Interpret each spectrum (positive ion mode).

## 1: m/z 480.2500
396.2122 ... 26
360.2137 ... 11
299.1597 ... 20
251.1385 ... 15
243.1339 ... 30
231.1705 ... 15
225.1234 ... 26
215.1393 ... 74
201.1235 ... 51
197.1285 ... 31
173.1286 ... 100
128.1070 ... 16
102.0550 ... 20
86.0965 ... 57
Fragments with one fitting formula: 102.0550 C4H8NO2+, 86.0965 C5H12N+. Formula candidates: C27H34N3O5+ (score 0.12, explains 91%). Retention 121 s.

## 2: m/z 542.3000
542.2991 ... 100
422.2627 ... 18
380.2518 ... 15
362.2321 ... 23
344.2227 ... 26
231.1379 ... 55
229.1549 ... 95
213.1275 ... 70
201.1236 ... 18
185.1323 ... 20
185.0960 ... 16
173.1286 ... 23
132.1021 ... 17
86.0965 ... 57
Fragments with one fitting formula: 86.0965 C5H12N+. Retention 182 s.

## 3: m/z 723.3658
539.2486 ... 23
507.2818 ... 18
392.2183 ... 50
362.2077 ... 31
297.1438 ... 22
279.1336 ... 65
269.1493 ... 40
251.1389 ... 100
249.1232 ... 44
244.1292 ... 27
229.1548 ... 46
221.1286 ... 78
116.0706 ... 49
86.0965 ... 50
Fragments with one fitting formula: 116.0706 C5H10NO2+, 86.0965 C5H12N+. Retention 146 s.

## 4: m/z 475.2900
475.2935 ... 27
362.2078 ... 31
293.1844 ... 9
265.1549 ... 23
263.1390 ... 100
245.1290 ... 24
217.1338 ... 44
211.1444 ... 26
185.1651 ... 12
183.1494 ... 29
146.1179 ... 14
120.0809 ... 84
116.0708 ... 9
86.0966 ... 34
Ion formula probably C25H39N4O5+. Retention 171 s.
Peak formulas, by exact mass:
  86.0966: C5H12N+
  116.0708: C5H10NO2+
  120.0809: C8H10N+
  146.1179: C7H16NO2+
  183.1494: C10H19N2O+
  185.1651: C10H21N2O+
  211.1444: C11H19N2O2+
  217.1338: C13H17N2O+
  245.1290: C14H17N2O2+
  263.1390: C14H19N2O3+
  265.1549: C14H21N2O3+
  293.1844: C16H25N2O3+ (loss of C9H14N2O2)
  362.2078: C19H28N3O4+ (loss of C6H11NO)
  475.2935: precursor

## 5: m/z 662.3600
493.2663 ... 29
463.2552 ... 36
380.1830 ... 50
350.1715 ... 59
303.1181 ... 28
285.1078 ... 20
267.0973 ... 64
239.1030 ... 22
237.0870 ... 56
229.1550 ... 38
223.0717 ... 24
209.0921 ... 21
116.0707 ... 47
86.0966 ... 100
Fragments with one fitting formula: 116.0707 C5H10NO2+, 86.0966 C5H12N+. Retention 152 s.

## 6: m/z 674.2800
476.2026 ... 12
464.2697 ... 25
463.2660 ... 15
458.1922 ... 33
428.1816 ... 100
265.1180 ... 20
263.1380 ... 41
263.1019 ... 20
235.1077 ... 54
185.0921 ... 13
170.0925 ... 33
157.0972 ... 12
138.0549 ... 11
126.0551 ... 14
No confident match or formula. Retention 111 s.

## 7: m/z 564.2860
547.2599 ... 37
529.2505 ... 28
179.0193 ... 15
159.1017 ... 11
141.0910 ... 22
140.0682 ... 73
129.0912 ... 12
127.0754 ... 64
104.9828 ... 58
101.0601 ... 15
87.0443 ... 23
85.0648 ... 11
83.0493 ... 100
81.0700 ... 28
Mass differences fit NH3 to 547.2599, H2O + NH3 to 529.2505. Fragments with one fitting formula: 129.0912 C7H13O2+, 101.0601 C5H9O2+, 87.0443 C4H7O2+, 81.0700 C6H9+. Formula candidates: C26H43N3NaO9+ (score 0.13, explains 100%). Retention 201 s.

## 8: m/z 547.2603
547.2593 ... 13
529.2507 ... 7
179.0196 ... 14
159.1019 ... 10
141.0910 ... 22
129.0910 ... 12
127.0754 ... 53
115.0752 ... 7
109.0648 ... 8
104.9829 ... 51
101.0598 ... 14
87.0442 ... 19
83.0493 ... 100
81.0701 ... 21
Formula candidates: C23H47O10S2+ (score 0.60, explains 97%). If right, neutral C23H46O10S2, [M+H]+. Assuming C23H47O10S2+: assigned ions: 529.2507 C23H45O9S2+, 159.1019 C8H15O3+, 141.0910 C8H13O2+, 129.0910 C7H13O2+, 127.0754 C7H11O2+, 115.0752 C6H11O2+, 109.0648 C7H9O+, 101.0598 C5H9O2+, 87.0442 C4H7O2+, 83.0493 C5H7O+, 81.0701 C6H9+. Retention 199 s.

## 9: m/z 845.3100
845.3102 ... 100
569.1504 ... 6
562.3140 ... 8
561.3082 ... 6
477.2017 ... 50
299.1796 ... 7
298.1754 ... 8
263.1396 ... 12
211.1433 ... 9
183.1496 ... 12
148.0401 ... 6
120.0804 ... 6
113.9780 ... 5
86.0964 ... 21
Fragments with one fitting formula: 120.0804 C8H10N+, 86.0964 C5H12N+. Retention 209 s.

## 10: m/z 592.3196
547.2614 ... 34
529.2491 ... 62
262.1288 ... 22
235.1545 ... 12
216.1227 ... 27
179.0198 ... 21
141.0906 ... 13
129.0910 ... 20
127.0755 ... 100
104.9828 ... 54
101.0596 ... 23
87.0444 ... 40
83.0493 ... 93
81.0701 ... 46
Mass differences fit C2H7N to 547.2614. Fragments with one fitting formula: 87.0444 C4H7O2+, 83.0493 C5H7O+, 81.0701 C6H9+. Retention 207 s.

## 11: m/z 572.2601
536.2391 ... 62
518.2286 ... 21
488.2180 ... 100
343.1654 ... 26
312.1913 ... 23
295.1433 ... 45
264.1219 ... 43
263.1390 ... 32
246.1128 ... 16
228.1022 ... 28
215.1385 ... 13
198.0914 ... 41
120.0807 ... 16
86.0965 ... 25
Ion C29H38N3O9+, likely [M+H]+ of C29H37N3O9; structure open. Retention 168 s.
Peak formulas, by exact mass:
  86.0965: C5H12N+
  120.0807: C8H10N+
  198.0914: C13H12NO+
  215.1385: C10H19N2O3+
  228.1022: C14H14NO2+
  246.1128: C14H16NO3+
  263.1390: C14H19N2O3+
  264.1219: C14H18NO4+
  295.1433: C18H19N2O2+
  312.1913: C15H26N3O4+
  343.1654: C19H23N2O4+
  488.2180: C28H30N3O5+ (loss of CH8O4)
  518.2286: C29H32N3O6+ (loss of 3 H2O)
  536.2391: C29H34N3O7+ (loss of 2 H2O)

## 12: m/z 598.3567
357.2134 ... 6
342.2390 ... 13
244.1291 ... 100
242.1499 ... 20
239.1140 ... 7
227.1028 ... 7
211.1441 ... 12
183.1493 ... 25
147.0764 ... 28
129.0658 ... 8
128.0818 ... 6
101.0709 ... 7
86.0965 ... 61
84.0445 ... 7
Ion C27H48N7O8+, likely [M+H]+ of C27H47N7O8; structure open. Likely class: Polypeptides. This scan alone may not settle the call. Retention 137 s.
Peak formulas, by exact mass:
  84.0445: C4H6NO+
  86.0965: C5H12N+
  101.0709: C4H9N2O+
  128.0818: C5H10N3O+
  129.0658: C5H9N2O2+
  147.0764: C5H11N2O3+
  183.1493: C10H19N2O+
  211.1441: C11H19N2O2+
  242.1499: C11H20N3O3+
  244.1291: C10H18N3O4+
  357.2134: C16H29N4O5+

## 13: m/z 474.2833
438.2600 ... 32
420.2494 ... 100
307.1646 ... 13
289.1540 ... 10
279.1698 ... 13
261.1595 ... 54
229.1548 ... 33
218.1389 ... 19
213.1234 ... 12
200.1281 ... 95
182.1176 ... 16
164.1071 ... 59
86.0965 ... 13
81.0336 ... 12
Fragments with one fitting formula: 86.0965 C5H12N+. Retention 142 s.

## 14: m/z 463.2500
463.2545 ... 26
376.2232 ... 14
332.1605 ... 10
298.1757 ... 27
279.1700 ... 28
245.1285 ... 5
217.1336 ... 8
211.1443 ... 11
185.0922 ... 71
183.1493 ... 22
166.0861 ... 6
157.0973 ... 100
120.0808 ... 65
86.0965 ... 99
Fragments with one fitting formula: 120.0808 C8H10N+, 86.0965 C5H12N+. Retention 156 s.

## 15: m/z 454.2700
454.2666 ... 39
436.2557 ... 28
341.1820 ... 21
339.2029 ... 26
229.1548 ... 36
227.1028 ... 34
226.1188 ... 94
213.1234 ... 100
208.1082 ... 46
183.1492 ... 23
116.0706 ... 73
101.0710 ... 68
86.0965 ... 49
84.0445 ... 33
Formula candidates: C26H36N3O4+ (score 0.89, explains 87%). If right, neutral C26H35N3O4, [M+H]+. Assuming C26H36N3O4+: assigned ions: 229.1548 C11H21N2O3+, 227.1028 C10H15N2O4+, 226.1188 C10H16N3O3+, 213.1234 C10H17N2O3+, 208.1082 C10H14N3O2+, 183.1492 C10H19N2O+, 116.0706 C5H10NO2+, 101.0710 C4H9N2O+, 86.0965 C5H12N+, 84.0445 C4H6NO+. Retention 112 s.

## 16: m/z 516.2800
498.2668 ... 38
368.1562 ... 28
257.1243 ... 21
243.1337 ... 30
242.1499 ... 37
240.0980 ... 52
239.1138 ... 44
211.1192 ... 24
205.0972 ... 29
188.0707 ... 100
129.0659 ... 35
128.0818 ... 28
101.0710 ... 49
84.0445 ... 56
Ion C21H38N7O8+, likely [M+H]+ of C21H37N7O8; structure open. This scan alone may not settle the call. Retention 63 s.
Peak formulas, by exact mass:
  84.0445: C4H6NO+
  101.0710: C4H9N2O+
  128.0818: C5H10N3O+
  129.0659: C5H9N2O2+
  188.0707: C11H10NO2+
  205.0972: C11H13N2O2+
  211.1192: C9H15N4O2+
  242.1499: C11H20N3O3+
  243.1337: C11H19N2O4+
  368.1562: C15H22N5O6+ (loss of C6H16N2O2)
  498.2668: C21H36N7O7+ (loss of H2O)

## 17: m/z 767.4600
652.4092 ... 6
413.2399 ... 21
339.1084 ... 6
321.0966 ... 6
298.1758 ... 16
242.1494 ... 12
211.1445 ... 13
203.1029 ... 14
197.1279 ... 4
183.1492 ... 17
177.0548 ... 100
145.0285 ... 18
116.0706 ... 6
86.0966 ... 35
Fragments with one fitting formula: 116.0706 C5H10NO2+, 86.0966 C5H12N+. Retention 180 s.

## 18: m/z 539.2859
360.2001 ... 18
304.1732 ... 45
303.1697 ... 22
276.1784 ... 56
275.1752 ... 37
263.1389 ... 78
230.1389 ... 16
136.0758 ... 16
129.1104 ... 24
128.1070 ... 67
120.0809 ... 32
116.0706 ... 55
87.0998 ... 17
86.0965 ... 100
Fragments with one fitting formula: 120.0809 C8H10N+, 116.0706 C5H10NO2+, 86.0965 C5H12N+. Retention 177 s.

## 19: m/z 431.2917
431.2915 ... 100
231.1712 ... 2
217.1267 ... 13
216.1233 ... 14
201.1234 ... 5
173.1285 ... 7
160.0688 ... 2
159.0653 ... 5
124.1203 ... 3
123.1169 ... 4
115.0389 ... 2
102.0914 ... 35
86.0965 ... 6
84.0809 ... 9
Ion C25H39N2O4+, likely [M+H]+ of C25H38N2O4; structure open. This scan alone may not settle the call. Retention 156 s.
Chance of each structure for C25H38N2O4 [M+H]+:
  CN(C)CC(O)COc1ccc(C(C)(C)c2ccc(OCC(O)CN(C)C)cc2)cc1 (0.16)
  COc1ccc(CCN(C)CCCN(C)CCc2ccc(OC)c(OC)c2)cc1OC (0.07)
  CNCCC(O)COc1ccc(C(C)(C)c2ccc(OCC(O)CCNC)cc2)cc1 (0.05)
  something else (0.72)
Peak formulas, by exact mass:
  84.0809: C5H10N+
  86.0965: C5H12N+
  102.0914: C5H12NO+
  115.0389: C5H7O3+
  123.1169: C9H15+
  159.0653: C7H11O4+
  173.1285: C8H17N2O2+
  201.1234: C9H17N2O3+
  216.1233: C10H18NO4+
  231.1712: C11H23N2O3+
  431.2915: precursor

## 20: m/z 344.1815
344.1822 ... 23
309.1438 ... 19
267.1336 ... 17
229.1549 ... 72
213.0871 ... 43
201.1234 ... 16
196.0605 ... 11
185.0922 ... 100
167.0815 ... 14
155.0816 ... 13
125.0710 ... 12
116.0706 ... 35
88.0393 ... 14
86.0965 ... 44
Tentatively Asp-Pro-Ile, CCC(C)C(NC(=O)C1CCCN1C(=O)C(N)CC(=O)O)C(=O)O or a related isomer (C15H25N3O6, [M+H]+). Retention 94 s.
Chance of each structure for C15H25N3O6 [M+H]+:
  Asp-Pro-Ile, CCC(C)C(NC(=O)C1CCCN1C(=O)C(N)CC(=O)O)C(=O)O (0.34)
  Asp-Pro-Leu, CC(C)CC(NC(=O)C1CCCN1C(=O)C(N)CC(=O)O)C(=O)O (0.16)
  something else (0.50)
Peak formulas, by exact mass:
  86.0965: C5H12N+
  88.0393: C3H6NO2+
  116.0706: C5H10NO2+
  125.0710: C6H9N2O+
  155.0816: C7H11N2O2+ (loss of C8H15NO4)
  167.0815: C8H11N2O2+ (loss of C7H15NO4)
  185.0922: C8H13N2O3+ (loss of C7H13NO3)
  196.0605: C9H10NO4+ (loss of C6H16N2O2)
  201.1234: C9H17N2O3+ (loss of C6H9NO3)
  213.0871: C9H13N2O4+ (loss of C6H13NO2)
  229.1549: C11H21N2O3+ (loss of C4H5NO3)
  267.1336: C13H19N2O4+ (loss of C2H7NO2)
  309.1438: C15H21N2O5+ (loss of H2O + NH3)
  344.1822: precursor

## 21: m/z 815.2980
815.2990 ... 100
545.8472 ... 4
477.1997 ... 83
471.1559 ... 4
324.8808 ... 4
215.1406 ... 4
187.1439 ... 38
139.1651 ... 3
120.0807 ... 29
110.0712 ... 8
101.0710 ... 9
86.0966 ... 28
Fragments with one fitting formula: 120.0807 C8H10N+, 101.0710 C4H9N2O+, 86.0966 C5H12N+. Retention 211 s.

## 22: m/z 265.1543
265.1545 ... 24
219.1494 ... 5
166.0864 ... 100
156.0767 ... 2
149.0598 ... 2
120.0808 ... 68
Tentatively 2-(5-aminopentanoylamino)-3-phenylpropanoic acid, NCCCCC(=O)NC(Cc1ccccc1)C(=O)O or a related isomer (C14H20N2O3, [M+H]+). Likely class: Carboxylic acids and derivatives. Retention 105 s.
Chance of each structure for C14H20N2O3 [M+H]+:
  2-(5-aminopentanoylamino)-3-phenylpropanoic acid, NCCCCC(=O)NC(Cc1ccccc1)C(=O)O (0.24)
  2-(4-aminopentanoylamino)-3-phenylpropanoic acid, CC(N)CCC(=O)NC(Cc1ccccc1)C(=O)O (0.11)
  2-[(4-amino-2-methylbutanoyl)amino]-3-phenylpropanoic acid, CC(CCN)C(=O)NC(Cc1ccccc1)C(=O)O (0.04)
  something else (0.61)
Peak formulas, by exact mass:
  120.0808: C8H10N+ (loss of C6H11NO3)
  166.0864: C9H12NO2+ (loss of C5H9NO)
  219.1494: C13H19N2O+ (loss of CH2O2)
  265.1545: precursor

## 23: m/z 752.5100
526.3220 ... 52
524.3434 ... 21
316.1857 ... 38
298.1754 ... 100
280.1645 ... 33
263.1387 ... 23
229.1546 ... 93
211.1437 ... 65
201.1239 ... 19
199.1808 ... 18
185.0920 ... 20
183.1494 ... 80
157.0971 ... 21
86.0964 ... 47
Fragments with one fitting formula: 86.0964 C5H12N+. Retention 194 s.

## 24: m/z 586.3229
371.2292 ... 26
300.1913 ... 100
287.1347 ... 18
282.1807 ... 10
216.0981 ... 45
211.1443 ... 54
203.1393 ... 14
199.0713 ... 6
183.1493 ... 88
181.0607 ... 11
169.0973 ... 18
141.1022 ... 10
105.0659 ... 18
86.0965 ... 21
Ion C25H44N7O9+, likely [M+H]+ of C25H43N7O9; structure open. Retention 93 s.
Peak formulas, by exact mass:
  86.0965: C5H12N+
  105.0659: C3H9N2O2+
  141.1022: C7H13N2O+
  169.0973: C8H13N2O2+
  181.0607: C8H9N2O3+
  183.1493: C10H19N2O+
  199.0713: C8H11N2O4+
  203.1393: C9H19N2O3+
  211.1443: C11H19N2O2+
  282.1807: C14H24N3O3+
  300.1913: C14H26N3O4+

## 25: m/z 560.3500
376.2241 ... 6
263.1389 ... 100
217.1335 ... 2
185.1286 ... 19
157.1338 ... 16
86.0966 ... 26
Fragments with one fitting formula: 157.1338 C8H17N2O+, 86.0966 C5H12N+. Retention 194 s.

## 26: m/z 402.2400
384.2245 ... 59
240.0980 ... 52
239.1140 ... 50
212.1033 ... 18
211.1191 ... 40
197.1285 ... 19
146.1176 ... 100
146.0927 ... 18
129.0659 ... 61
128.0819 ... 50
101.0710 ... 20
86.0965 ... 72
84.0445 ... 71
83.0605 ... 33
Fragments with one fitting formula: 129.0659 C5H9N2O2+, 101.0710 C4H9N2O+, 86.0965 C5H12N+, 84.0445 C4H6NO+, 83.0605 C4H7N2+. Formula candidates: C22H32N3O4+ (score 0.25, explains 87%); C19H36N3O4S+ (score 0.11, explains 90%). Retention 115 s.

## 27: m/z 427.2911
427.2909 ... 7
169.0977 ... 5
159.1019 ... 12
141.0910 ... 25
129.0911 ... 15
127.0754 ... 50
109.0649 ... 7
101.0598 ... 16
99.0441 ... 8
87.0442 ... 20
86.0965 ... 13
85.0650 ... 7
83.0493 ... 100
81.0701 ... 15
Fragments with one fitting formula: 159.1019 C8H15O3+, 87.0442 C4H7O2+, 86.0965 C5H12N+, 85.0650 C5H9O+, 83.0493 C5H7O+, 81.0701 C6H9+. Formula candidates: C21H39N4O5+ (score 0.21, explains 100%). Retention 172 s.

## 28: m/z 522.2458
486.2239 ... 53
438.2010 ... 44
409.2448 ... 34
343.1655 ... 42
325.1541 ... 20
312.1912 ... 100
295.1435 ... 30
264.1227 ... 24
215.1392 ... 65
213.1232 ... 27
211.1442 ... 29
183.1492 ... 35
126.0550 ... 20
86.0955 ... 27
Ion C22H40N3O9S+, likely [M+H]+ of C22H39N3O9S; structure open. This scan alone may not settle the call. Retention 131 s.
Chance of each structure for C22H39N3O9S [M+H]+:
  CSCCC(NC(=O)C1CCCN1C(=O)C(CC(C)C)NCC(=O)C(O)C(O)C(O)CO)C(=O)O (in silico) (0.10)
  something else (0.90)
Peak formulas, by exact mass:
  86.0955: C5H12N+
  126.0550: C6H8NO2+
  183.1492: C10H19N2O+
  211.1442: C11H19N2O2+
  213.1232: C10H17N2O3+
  215.1392: C10H19N2O3+
  264.1227: C14H18NO4+
  312.1912: C15H26N3O4+
  325.1541: C19H21N2O3+ (loss of C3H19NO6S)
  343.1655: C19H23N2O4+ (loss of C3H17NO5S)
  409.2448: C19H37O9+ (loss of C3H3N3S)

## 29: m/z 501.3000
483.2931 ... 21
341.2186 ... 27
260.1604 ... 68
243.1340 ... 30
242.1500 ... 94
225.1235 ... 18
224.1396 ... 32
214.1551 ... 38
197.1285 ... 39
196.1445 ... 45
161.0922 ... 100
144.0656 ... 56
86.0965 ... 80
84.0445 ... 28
Ion formula probably C22H41N6O7+. This scan alone may not settle the call. Retention 118 s.
Peak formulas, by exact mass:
  84.0445: C4H6NO+
  86.0965: C5H12N+
  144.0656: C6H10NO3+
  161.0922: C6H13N2O3+
  196.1445: C10H18N3O+
  197.1285: C10H17N2O2+
  214.1551: C10H20N3O2+
  224.1396: C11H18N3O2+
  225.1235: C11H17N2O3+
  242.1500: C11H20N3O3+
  260.1604: C11H22N3O4+
  341.2186: C16H29N4O4+ (loss of C6H12N2O3)
  483.2931: C22H39N6O6+ (loss of H2O)

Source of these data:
Sample origin: Zea mays
Acquired on: Q-Exactive
Study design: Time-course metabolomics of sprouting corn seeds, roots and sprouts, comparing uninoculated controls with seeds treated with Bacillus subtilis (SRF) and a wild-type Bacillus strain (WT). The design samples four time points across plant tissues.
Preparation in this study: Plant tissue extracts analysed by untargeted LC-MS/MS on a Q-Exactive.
This injection: material: seed; treatment: uninoculated control; time: time point T4
Dataset: Corn Time Laps II
Keywords: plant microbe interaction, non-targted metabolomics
